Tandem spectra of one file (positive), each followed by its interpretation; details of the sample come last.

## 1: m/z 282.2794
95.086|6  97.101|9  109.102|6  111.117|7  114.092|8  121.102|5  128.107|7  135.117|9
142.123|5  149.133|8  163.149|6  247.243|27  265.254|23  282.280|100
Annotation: Tentatively the lipid FA 18:1 amide (C18H35NO, [M+H]+). (p = 0.53). Retention 9.9 min.
Peak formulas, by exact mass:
- 282.280 C18H36NO+ precursor
- 265.254 C18H33O+ (NH3 lost)
- 247.243 C18H31+ (H2O + NH3 lost)
- 149.133 C11H17+
- 142.123 C8H16NO+
- 135.117 C10H15+
- 128.107 C7H14NO+
- 121.102 C9H13+
- 114.092 C6H12NO+
- 111.117 C8H15+
- 109.102 C8H13+
- 97.101 C7H13+
- 95.086 C7H11+

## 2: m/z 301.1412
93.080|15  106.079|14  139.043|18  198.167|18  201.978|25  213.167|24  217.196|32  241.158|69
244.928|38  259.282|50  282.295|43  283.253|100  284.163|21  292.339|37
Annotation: Ion formula probably C16H22NaO4+. Much of the strong signal is not assigned to this ion. Retention 10.0 min.

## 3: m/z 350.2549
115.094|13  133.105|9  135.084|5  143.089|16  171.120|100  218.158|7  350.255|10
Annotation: Ranked ion formulas (unconfirmed): C18H40NOS2+ (score 0.17, explains 83%). Retention 10.0 min.

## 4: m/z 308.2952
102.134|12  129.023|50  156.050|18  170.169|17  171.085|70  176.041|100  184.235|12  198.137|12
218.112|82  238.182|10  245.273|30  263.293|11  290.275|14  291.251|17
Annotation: Ion formula probably C20H38NO+. A better scan would help confirm this. Much of the strong signal is not assigned to this ion. Retention 10.3 min.

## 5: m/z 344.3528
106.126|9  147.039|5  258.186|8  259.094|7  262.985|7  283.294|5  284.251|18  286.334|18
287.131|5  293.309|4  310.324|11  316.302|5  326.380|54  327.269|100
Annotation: Ion formula probably C21H46NO2+. Retention 10.3 min.

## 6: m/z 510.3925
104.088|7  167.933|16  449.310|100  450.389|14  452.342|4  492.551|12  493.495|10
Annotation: Ion formula probably C26H57NO6P+. Much of the strong signal is not assigned to this ion. Retention 10.5 min.

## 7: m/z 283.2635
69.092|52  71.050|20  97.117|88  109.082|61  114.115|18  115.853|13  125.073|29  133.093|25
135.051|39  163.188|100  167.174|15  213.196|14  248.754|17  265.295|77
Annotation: Ion formula probably C18H35O2+. Much of the strong signal is not assigned to this ion. Retention 10.6 min.

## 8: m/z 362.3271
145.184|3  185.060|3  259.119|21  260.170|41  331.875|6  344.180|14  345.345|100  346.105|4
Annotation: Ion formula probably C20H44NO4+. This ion alone may not settle the call. Much of the strong signal is not assigned to this ion. Retention 10.7 min.

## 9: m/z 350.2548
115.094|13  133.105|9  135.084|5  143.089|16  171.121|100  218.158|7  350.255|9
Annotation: Ranked ion formulas (unconfirmed): C18H40NOS2+ (score 0.17, explains 83%). Retention 10.7 min.

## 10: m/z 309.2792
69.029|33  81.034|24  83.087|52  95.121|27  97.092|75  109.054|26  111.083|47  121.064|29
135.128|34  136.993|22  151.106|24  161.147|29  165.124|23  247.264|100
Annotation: Ion formula probably C20H37O2+. Much of the strong signal is not assigned to this ion. Retention 10.9 min.

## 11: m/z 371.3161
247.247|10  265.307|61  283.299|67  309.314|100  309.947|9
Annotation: Ion formula C22H43O4+; adduct and structure open. A better scan would help confirm this. Retention 10.9 min.

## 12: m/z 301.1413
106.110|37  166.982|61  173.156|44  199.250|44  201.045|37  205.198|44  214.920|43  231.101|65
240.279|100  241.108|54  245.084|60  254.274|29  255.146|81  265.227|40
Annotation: Ion formula probably C16H22NaO4+. Retention 10.9 min.

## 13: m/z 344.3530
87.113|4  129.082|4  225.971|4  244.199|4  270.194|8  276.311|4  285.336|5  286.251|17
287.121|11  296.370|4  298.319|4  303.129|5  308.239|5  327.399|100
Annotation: Ion formula probably C21H46NO2+. A better scan would help confirm this. Much of the strong signal is not assigned to this ion. Retention 11.0 min.

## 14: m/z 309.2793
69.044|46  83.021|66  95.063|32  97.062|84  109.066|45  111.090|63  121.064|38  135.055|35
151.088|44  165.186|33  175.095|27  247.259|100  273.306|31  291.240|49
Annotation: Ion formula probably C20H37O2+. Much of the strong signal is not assigned to this ion. Retention 11.3 min.

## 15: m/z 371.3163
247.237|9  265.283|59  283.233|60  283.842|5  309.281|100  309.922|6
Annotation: Ion formula probably C22H43O4+. Much of the strong signal is not assigned to this ion. Retention 11.3 min.

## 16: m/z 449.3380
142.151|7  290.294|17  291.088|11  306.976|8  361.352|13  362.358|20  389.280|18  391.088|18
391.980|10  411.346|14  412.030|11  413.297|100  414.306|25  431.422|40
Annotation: Ion formula probably C26H45N2O4+. Much of the strong signal is not assigned to this ion. Retention 11.4 min.

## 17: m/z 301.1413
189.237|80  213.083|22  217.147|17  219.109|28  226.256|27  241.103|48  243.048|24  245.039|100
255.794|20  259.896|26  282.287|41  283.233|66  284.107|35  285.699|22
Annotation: Ion formula C16H22NaO4+; adduct and structure open. A better scan would help confirm this. Much of the strong signal is not assigned to this ion. Retention 11.4 min.

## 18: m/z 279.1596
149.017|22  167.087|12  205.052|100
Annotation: Ion formula C16H23O4+; adduct and structure open. A better scan would help confirm this. Much of the strong signal is not assigned to this ion. Retention 11.6 min.

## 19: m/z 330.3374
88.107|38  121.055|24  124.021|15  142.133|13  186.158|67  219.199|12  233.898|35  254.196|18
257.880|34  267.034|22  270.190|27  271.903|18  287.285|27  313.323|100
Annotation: Ion formula probably C20H44NO2+. Retention 11.6 min.

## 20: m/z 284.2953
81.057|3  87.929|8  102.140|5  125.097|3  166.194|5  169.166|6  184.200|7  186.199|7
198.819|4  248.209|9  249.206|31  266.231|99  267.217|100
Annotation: Ion formula probably C18H38NO+. Much of the strong signal is not assigned to this ion. Retention 11.7 min.

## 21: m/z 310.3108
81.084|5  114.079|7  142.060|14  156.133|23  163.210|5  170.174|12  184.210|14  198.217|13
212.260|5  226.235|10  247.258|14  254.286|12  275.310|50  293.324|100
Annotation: Ion formula probably C20H40NO+. A better scan would help confirm this. Much of the strong signal is not assigned to this ion. Retention 11.9 min.

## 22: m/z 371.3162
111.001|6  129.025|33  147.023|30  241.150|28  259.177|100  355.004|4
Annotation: Ion formula C22H43O4+; adduct and structure open. A better scan would help confirm this. Much of the strong signal is not assigned to this ion. Retention 12.2 min.

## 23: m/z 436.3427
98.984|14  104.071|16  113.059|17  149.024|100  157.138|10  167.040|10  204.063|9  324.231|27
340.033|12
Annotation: Ion formula probably C26H46NO4+. Class: Benzene and substituted derivatives. (p = 0.86). Retention 12.3 min.
Candidates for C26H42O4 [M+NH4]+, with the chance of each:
- Dinonyl phthalate, CCCCCCCCCOC(=O)c1ccccc1C(=O)OCCCCCCCCC 0.16
- 2-octadecoxycarbonylbenzoic acid, CCCCCCCCCCCCCCCCCCOC(=O)c1ccccc1C(=O)O 0.07
- bis(2-ethylheptyl) benzene-1,2-dicarboxylate, CCCCCC(CC)COC(=O)c1ccccc1C(=O)OCC(CC)CCCCC 0.06
- Octyl decyl phthalate, CCCCCCCCCCOC(=O)c1ccccc1C(=O)OCCCCCCCC 0.06
- 2-(16-methylheptadecan-7-yloxycarbonyl)benzoic acid, CCCCCCC(CCCCCCCCC(C)C)OC(=O)c1ccccc1C(=O)O 0.04
- none of these 0.61
Peak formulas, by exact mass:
- 324.231 C19H32O4+•
- 149.024 C8H5O3+
- 113.059 C6H9O2+

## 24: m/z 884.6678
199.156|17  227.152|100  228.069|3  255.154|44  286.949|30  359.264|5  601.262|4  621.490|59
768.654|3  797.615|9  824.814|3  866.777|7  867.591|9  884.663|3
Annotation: Ion formula C46H94NO14+; adduct and structure open. A better scan would help confirm this. Retention 12.3 min.

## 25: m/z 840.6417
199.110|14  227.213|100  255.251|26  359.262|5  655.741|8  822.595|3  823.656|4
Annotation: Ion formula C44H90NO13+; adduct and structure open. A better scan would help confirm this. Much of the strong signal is not assigned to this ion. Retention 12.6 min.

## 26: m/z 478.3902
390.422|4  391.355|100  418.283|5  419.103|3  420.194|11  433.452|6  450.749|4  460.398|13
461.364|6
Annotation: Ion formula probably C29H52NO4+. A better scan would help confirm this. Retention 12.8 min.

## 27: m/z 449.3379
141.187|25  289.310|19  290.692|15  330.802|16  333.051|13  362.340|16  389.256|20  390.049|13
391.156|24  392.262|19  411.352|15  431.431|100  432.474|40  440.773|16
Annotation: Ion formula probably C26H45N2O4+. A better scan would help confirm this. Much of the strong signal is not assigned to this ion. Retention 12.9 min.

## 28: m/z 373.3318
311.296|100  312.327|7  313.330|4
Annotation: Tentatively 2-(2-hydroxyethoxy)ethyl octadecanoate, CCCCCCCCCCCCCCCCCC(=O)OCCOCCO or a related isomer (C22H44O4, [M+H]+). Class: Fatty Acyls. (p = 0.62). Retention 13.0 min.
Candidates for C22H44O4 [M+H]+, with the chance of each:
- 2-(2-hydroxyethoxy)ethyl octadecanoate, CCCCCCCCCCCCCCCCCC(=O)OCCOCCO 0.62
- 2-(2-hydroxyethoxy)ethyl 16-methylheptadecanoate, CC(C)CCCCCCCCCCCCCCC(=O)OCCOCCO 0.06
- none of these 0.32
Peak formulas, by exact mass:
- 311.296 C20H39O2+ (C2H6O2 lost)

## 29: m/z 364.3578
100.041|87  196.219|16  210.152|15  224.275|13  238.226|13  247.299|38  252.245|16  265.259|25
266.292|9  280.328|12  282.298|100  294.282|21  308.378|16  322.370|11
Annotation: Ion formula probably C24H46NO+. A better scan would help confirm this. Much of the strong signal is not assigned to this ion. Retention 13.6 min.

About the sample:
Sample origin: Homo sapiens
MS platform: LTQ Orbitrap Velos
Sample: strain: HEK293T cell line; method: positive ion mode lipidomics, LC-MS/MS; genotype: ZIKV NS4B expression; material: cultured cells (lipid extract)
Project: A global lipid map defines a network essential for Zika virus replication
